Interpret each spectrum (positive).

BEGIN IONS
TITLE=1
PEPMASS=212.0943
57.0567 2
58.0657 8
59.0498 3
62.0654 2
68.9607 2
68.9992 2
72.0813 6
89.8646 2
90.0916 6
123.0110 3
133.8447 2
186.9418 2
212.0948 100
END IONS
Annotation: Best ion formula, uncertain: C7H18NO4S+. Likely class: Organic sulfonic acids and derivatives. RT = 9.2 min Energy setting: 40.
Peak assignments: 58.0657 C3H8N+ | 59.0498 C3H7O+ | 72.0813 C4H10N+ | 90.0916 C4H12NO+ | 123.0110 C3H7O3S+ (loss of C4H11NO) | 212.0948 C7H18NO4S+ (precursor)
Possible structures for C7H17NO4S [M+H]+ (probability): C[N+](C)(CCO)CCCS(=O)(=O)[O-], p=0.26 | none of these, p=0.74

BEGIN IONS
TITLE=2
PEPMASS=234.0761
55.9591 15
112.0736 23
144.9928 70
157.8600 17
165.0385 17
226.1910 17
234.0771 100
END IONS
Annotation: Ion C7H17NNaO4S+, likely [M+Na]+ of C7H17NO4S; structure open. Likely class: Organic sulfonic acids and derivatives. RT = 9.3 min Energy setting: 40.
Peak assignments: 112.0736 C4H11NNaO+ | 144.9928 C3H6NaO3S+ (loss of C4H11NO) | 234.0771 C7H17NNaO4S+ (precursor)
Possible structures for C7H17NO4S [M+Na]+ (probability): C[N+](C)(CCO)CCCS(=O)(=O)[O-], p=0.25 | CCN(CCO)CCCS(=O)(=O)O (in silico), p=0.05 | 3-[2-hydroxypropyl(methyl)amino]propane-1-sulfonic acid, CC(O)CN(C)CCCS(=O)(=O)O, p=0.04 | 3-[3-hydroxypropyl(methyl)amino]propane-1-sulfonic acid, CN(CCCO)CCCS(=O)(=O)O, p=0.04 | none of these, p=0.62

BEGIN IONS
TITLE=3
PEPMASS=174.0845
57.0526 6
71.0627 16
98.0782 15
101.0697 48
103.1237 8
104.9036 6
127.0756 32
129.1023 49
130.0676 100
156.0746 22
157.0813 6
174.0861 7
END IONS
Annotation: Precursor loses H2O to 156.0746. RT = 9.4 min Energy setting: 40.

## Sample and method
Mass spectrometer: Thermo Q Exactive Orbitrap
Preparation in this study: DMEM plus 10% FBS, with or without 0.2 mM hydrogen peroxide for 30 min, frozen, extracted with methanol plus amino acid internal standards, dried, reconstituted. ZIC-pHILIC column, Q Exactive Orbitrap.
Sample: run type: medium control; material: DMEM with 10% fetal bovine serum; treatment: untreated; group: NT; chromatography: HILIC; SeQuant ZIC-pHILIC 5um polymer, 150x2.1mm
Dataset: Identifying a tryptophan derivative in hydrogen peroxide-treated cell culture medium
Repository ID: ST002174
